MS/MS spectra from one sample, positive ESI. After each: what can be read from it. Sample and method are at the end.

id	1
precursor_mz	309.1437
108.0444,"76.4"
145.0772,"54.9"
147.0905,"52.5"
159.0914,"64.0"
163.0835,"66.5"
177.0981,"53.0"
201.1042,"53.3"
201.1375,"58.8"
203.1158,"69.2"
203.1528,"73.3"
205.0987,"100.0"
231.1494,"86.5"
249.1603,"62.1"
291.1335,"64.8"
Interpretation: Likely formula C15H20N2O5 ([M+H]+, ion C15H21N2O5+). RT = 248 s.
Assigned peaks: 108.0444: C6H6NO+; 159.0914: C10H11N2+; 201.1375: C13H17N2+; 203.1528: C13H19N2+; 231.1494: C14H19N2O+ loss of CH2O4; 291.1335: C15H19N2O4+ loss of H2O

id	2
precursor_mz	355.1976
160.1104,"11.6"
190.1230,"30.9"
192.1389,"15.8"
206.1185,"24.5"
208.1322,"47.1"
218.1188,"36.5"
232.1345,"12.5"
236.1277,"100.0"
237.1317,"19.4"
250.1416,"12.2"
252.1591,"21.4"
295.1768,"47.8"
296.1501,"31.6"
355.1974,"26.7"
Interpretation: Precursor loses C2H4O2 to 295.1768. Ranked ion formulas (unconfirmed): C16H27N4O5+, score 0.11. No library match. RT = 232 s

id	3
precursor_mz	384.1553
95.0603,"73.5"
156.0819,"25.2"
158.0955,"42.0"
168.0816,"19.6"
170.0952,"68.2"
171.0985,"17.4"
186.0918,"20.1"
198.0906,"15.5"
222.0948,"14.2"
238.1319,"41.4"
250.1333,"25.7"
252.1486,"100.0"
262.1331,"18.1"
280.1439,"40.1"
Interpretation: Probably not a sample metabolite as such: calcium adduct ion, CaC16H28N2O6+. RT = 237 s

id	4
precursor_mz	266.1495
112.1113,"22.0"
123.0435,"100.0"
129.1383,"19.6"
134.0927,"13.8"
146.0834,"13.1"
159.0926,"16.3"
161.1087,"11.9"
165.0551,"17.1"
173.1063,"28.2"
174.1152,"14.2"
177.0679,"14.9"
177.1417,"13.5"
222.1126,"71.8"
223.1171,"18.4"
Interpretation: Ranked ion formulas (unconfirmed): C13H20N3O3+, score 0.50. If C13H20N3O3+: peaks explained: 222.1126 C12H16NO3+, 173.1063 C11H13N2+, 165.0551 C9H9O3+, 159.0926 C10H11N2+, 134.0927 C4H12N3O2+, 129.1383 C7H17N2+, 123.0435 C7H7O2+, 112.1113 C7H14N+. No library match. RT = 223 s

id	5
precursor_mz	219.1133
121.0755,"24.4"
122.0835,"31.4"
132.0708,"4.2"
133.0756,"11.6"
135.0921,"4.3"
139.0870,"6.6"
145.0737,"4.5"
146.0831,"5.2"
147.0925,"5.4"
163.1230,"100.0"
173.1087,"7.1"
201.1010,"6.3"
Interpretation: Ion formula probably C12H15N2O2+. The call may need more than this one scan. RT = 223 s.
Assigned peaks: 121.0755: C7H9N2+ loss of C5H6O2; 122.0835: C7H10N2+•; 133.0756: C8H9N2+ loss of C4H6O2; 135.0921: C8H11N2+ loss of C4H4O2; 139.0870: C7H11N2O+ loss of C5H4O; 163.1230: C10H15N2+ loss of C2O2; 201.1010: C12H13N2O+ loss of H2O

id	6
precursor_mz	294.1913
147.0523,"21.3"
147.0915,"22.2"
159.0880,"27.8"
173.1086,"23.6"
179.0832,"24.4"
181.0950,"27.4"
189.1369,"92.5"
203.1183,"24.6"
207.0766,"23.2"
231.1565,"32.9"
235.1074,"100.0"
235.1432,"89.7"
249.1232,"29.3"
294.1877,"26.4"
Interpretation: No confident formula. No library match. RT = 249 s

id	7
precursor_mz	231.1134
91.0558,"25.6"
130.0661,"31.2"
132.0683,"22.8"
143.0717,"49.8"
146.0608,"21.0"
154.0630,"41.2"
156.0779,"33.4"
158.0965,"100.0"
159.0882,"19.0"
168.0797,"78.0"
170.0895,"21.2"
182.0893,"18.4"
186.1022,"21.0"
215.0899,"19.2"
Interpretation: Likely formula C13H14N2O2 ([M+H]+, ion C13H15N2O2+). Some main peaks are unassigned, so the spectrum may be mixed. RT = 242 s

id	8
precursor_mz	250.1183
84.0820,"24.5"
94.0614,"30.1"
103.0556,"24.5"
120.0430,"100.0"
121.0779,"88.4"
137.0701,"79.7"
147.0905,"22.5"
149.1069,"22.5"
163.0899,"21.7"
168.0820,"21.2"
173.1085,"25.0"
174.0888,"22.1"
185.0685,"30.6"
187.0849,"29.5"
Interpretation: Ion formula probably C12H16N3O3+. This scan alone may not settle the call. RT = 214 s

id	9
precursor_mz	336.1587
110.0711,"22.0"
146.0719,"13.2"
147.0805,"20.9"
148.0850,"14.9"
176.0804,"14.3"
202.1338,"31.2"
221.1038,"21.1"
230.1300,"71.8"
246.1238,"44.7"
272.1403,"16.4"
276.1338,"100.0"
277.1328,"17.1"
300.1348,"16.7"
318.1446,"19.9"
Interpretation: No confident formula. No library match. RT = 234 s

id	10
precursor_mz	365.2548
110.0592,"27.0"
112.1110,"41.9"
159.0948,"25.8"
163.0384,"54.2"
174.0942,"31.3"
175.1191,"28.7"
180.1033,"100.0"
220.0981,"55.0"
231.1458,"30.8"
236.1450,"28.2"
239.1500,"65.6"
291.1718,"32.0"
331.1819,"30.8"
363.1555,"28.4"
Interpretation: Composition C19H33N4O3+; not identified further. This scan alone may not settle the call. RT = 240 s

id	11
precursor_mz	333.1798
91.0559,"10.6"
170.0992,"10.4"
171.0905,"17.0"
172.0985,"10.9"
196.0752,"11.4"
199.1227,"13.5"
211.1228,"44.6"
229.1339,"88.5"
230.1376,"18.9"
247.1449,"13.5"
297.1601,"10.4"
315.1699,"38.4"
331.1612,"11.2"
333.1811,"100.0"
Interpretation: Ion formula probably C18H25N2O4+. RT = 245 s.
Assigned peaks: 171.0905: C11H11N2+; 172.0985: C11H12N2+•; 199.1227: C13H15N2+; 211.1228: C14H15N2+; 229.1339: C14H17N2O+; 247.1449: C14H19N2O2+ loss of C4H6O2; 297.1601: C18H21N2O2+ loss of 2 H2O; 315.1699: C18H23N2O3+ loss of H2O; 333.1811: precursor

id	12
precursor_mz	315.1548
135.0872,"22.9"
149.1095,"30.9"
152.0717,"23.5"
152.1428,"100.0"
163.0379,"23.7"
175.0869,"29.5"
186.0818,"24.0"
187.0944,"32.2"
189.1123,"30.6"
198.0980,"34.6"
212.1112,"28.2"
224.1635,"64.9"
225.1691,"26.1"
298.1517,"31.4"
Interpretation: Fragments with one fitting formula: 152.1428 C10H18N+, 152.0717 C8H10NO2+. No confident formula. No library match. RT = 243 s

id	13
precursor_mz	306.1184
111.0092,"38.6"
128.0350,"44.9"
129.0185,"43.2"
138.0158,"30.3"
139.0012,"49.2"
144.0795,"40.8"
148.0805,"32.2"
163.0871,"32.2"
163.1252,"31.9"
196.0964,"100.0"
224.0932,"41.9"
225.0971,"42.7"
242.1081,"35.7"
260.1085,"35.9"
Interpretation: Ion formula probably C12H20NO8+. RT = 231 s

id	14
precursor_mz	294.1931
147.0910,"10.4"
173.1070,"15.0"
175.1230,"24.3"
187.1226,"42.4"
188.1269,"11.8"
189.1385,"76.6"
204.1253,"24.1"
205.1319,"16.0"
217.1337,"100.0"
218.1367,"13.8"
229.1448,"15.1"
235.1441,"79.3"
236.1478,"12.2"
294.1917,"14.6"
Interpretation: No confident formula. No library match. RT = 227 s

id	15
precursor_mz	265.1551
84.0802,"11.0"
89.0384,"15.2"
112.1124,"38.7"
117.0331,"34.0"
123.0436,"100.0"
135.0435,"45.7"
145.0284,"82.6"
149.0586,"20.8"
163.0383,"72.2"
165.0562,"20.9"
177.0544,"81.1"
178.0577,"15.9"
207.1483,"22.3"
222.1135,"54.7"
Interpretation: Likely formula C14H20N2O3 ([M+H]+, ion C14H21N2O3+). RT = 230 s.
Possible structures for C14H20N2O3 [M+H]+ (probability): N-(5-aminopentyl)-3-(3,4-dihydroxyphenyl)prop-2-enamide, NCCCCCNC(=O)C=Cc1ccc(O)c(O)c1 (in silico), p=0.15; none of these, p=0.85
Assigned peaks: 84.0802: C5H10N+; 89.0384: C7H5+; 112.1124: C7H14N+; 117.0331: C8H5O+; 123.0436: C7H7O2+; 135.0435: C8H7O2+; 145.0284: C9H5O2+; 149.0586: C9H9O2+; 163.0383: C9H7O3+; 165.0562: C12H7N+•; 177.0544: C10H9O3+ loss of C4H12N2; 207.1483: C12H19N2O+ loss of C2H2O2; 222.1135: C12H16NO3+ loss of C2H5N

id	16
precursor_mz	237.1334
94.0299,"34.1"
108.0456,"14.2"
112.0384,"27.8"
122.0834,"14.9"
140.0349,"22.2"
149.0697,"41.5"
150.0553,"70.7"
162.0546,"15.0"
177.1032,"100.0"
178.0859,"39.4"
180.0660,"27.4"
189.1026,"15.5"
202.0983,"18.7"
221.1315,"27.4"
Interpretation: Ion formula probably C11H17N4O2+. The call may need more than this one scan. RT = 218 s.
Assigned peaks: 94.0299: C5H4NO+; 108.0456: C6H6NO+; 112.0384: C5H6NO2+; 122.0834: C7H10N2+•; 149.0697: C8H9N2O+ loss of C3H8N2O; 150.0553: C8H8NO2+ loss of C3H9N3; 162.0546: C9H8NO2+ loss of C2H9N3; 177.1032: C10H13N2O+ loss of CH4N2O; 178.0859: C10H12NO2+ loss of CH5N3; 202.0983: C11H12N3O+ loss of H2O + NH3

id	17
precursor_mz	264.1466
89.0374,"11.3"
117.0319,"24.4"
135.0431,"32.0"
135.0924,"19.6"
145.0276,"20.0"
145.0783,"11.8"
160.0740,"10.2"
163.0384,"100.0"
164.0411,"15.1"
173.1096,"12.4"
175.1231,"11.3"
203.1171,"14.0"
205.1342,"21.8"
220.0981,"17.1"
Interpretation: No confident formula. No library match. RT = 241 s

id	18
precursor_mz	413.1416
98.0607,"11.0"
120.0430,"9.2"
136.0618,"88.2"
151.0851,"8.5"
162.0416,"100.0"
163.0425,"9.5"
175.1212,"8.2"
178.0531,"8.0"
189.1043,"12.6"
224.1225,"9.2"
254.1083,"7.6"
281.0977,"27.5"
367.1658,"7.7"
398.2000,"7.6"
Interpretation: Likely N6-Threonylcarbamoyladenosine, CC(O)C(NC(=O)Nc1ncnc2c1ncn2C1OC(CO)C(O)C1O)C(=O)O (C15H20N6O8, [M+H]+). Class: Purine nucleosides. RT = 236 s.
Possible structures for C15H20N6O8 [M+H]+ (probability): N6-Threonylcarbamoyladenosine, CC(O)C(NC(=O)Nc1ncnc2c1ncn2C1OC(CO)C(O)C1O)C(=O)O, p=0.75; CC(O)C(NC(=O)N(c1ncnc2nc[nH]c12)C1OC(CO)C(O)C1O)C(=O)O, p=0.05; CC(O)C(NC(=O)Nc1ncnc2nc[nH]c12)C(=O)OC1OC(CO)C(O)C1O, p=0.03; none of these, p=0.17
Assigned peaks: 98.0607: C5H8NO+; 136.0618: C5H6N5+ protonated adenine; 162.0416: C6H4N5O+; 254.1083: C6H16N5O6+

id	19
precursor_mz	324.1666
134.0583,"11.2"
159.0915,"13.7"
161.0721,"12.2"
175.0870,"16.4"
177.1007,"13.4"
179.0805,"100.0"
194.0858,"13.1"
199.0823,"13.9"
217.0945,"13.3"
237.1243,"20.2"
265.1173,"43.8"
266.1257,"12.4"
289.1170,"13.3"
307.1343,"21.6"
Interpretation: Fragments with one fitting formula: 159.0915 C10H11N2+. Ranked ion formulas (unconfirmed): C14H22N5O4+, score 0.11. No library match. RT = 229 s

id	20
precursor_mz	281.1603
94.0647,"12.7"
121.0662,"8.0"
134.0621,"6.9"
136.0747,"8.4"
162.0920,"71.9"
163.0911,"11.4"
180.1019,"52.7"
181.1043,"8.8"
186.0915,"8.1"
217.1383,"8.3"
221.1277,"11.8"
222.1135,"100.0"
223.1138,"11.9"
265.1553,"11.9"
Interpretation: Fragments with one fitting formula: 94.0647 C6H8N+. Ranked ion formulas (unconfirmed): C13H21N4O3+, score 0.21. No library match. RT = 248 s

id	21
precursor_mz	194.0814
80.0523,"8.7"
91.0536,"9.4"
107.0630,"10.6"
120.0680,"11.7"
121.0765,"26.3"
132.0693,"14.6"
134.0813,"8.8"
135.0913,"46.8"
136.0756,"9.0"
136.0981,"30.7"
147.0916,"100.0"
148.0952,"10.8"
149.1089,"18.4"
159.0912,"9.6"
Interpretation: Ion formula probably C10H12NO3+. Another ion of the same compound would help confirm this. Some main peaks are unassigned, so the spectrum may be mixed. RT = 242 s

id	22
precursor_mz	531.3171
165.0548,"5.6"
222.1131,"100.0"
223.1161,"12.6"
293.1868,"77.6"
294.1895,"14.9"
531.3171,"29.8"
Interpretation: Likely Kukoamine A, O=C(CCc1ccc(O)c(O)c1)NCCCNCCCCNCCCNC(=O)CCc1ccc(O)c(O)c1 (C28H42N4O6, [M+H]+). Class: Phenols. RT = 225 s.
Possible structures for C28H42N4O6 [M+H]+ (probability): Kukoamine A, O=C(CCc1ccc(O)c(O)c1)NCCCNCCCCNCCCNC(=O)CCc1ccc(O)c(O)c1, p=0.80; Kukoamine B, NCCCN(CCCCNCCCNC(=O)CCc1ccc(O)c(O)c1)C(=O)CCc1ccc(O)c(O)c1, p=0.14; none of these, p=0.06
Assigned peaks: 165.0548: C9H9O3+; 222.1131: C12H16NO3+; 293.1868: C16H25N2O3+; 531.3171: precursor

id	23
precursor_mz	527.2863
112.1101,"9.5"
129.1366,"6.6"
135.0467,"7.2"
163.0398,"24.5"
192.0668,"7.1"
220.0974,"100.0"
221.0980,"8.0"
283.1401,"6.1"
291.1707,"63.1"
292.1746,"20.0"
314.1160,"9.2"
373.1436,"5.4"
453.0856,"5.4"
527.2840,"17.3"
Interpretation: Tentatively O=C(C=Cc1ccc(O)c(O)c1)NCCCNCCCCNCCCNC(=O)C=Cc1ccc(O)c(O)c1 (C28H38N4O6, [M+H]+). Class: Cinnamic acids and derivatives. RT = 241 s.
Possible structures for C28H38N4O6 [M+H]+ (probability): O=C(C=Cc1ccc(O)c(O)c1)NCCCNCCCCNCCCNC(=O)C=Cc1ccc(O)c(O)c1, p=0.59; NCCCNCCCCN(CCCNC(=O)C=Cc1ccc(O)c(O)c1)C(=O)C=Cc1ccc(O)c(O)c1, p=0.04; NCCCN(CCCCN(CCCN)C(=O)C=Cc1ccc(O)c(O)c1)C(=O)C=Cc1ccc(O)c(O)c1, p=0.04; none of these, p=0.33
Assigned peaks: 163.0398: C9H7O3+; 192.0668: C10H10NO3+; 220.0974: C12H14NO3+; 283.1401: C12H19N4O4+; 291.1707: C16H23N2O3+; 527.2840: precursor

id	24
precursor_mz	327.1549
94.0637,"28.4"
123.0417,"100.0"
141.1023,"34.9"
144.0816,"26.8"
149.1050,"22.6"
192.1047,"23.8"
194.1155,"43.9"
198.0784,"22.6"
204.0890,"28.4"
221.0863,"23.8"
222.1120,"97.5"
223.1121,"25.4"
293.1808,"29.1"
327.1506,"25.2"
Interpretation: Ion formula probably C15H23N2O6+. Another ion of the same compound would help confirm this. RT = 244 s.
Assigned peaks: 141.1023: C7H13N2O+; 144.0816: C10H10N+; 198.0784: C12H10N2O+•; 204.0890: C11H12N2O2+•; 222.1120: C12H16NO3+

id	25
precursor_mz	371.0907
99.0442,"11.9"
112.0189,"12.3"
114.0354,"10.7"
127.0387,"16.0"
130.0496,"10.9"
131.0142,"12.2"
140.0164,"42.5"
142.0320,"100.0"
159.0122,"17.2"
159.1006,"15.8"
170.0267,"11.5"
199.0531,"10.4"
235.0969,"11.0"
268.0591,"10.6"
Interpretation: Fragments with one fitting formula: 130.0496 C5H8NO3+. No confident formula. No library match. RT = 247 s

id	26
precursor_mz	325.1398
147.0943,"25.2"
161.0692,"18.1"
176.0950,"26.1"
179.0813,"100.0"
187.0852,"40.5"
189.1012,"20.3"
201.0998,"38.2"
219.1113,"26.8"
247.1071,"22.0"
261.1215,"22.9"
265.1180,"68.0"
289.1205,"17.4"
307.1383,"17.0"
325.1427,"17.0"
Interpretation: Precursor loses C2H4O2 to 265.1180, C6H10O4 to 179.0813. No confident formula. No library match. RT = 227 s

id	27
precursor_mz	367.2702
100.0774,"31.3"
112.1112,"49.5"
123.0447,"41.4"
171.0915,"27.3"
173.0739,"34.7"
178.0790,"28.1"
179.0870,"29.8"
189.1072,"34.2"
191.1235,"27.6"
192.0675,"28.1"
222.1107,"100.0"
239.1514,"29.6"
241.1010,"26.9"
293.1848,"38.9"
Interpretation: Likely formula C19H34N4O3 ([M+H]+, ion C19H35N4O3+). RT = 234 s

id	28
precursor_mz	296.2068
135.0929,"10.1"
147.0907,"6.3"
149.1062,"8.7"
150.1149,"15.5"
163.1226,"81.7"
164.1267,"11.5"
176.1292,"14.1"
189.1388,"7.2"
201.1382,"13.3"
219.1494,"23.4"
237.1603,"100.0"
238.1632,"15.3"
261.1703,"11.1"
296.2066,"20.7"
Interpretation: Precursor loses H2O + NH3 to 261.1703. Fragments with one fitting formula: 163.1226 C10H15N2+. Ranked ion formulas (unconfirmed): C14H26N5O2+, score 0.40. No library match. RT = 215 s

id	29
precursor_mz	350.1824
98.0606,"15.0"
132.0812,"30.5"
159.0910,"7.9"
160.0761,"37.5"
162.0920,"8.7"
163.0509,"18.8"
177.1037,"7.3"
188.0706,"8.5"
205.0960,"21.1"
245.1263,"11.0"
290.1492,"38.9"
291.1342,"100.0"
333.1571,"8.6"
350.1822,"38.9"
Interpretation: Likely formula C16H23N5O4 ([M+H]+, ion C16H24N5O4+). RT = 246 s.
Assigned peaks: 98.0606: C5H8NO+; 132.0812: C9H10N+; 159.0910: C10H11N2+; 160.0761: C10H10NO+; 162.0920: C10H12NO+; 163.0509: C8H7N2O2+; 188.0706: C11H10NO2+; 205.0960: C11H13N2O2+; 245.1263: C12H15N5O+•; 290.1492: C15H20N3O3+ loss of CH4N2O; 291.1342: C15H19N2O4+ loss of CH5N3; 333.1571: C16H21N4O4+ loss of NH3; 350.1822: precursor

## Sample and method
Organism or sample type: Solanum tuberosum
MS platform: maXis Impact
Sample metadata: method: C18 reversed-phase, positive polarity, maXis Impact; strain: Atlantic; treatment: Chips; material: potato tuber; flesh color: White
Study: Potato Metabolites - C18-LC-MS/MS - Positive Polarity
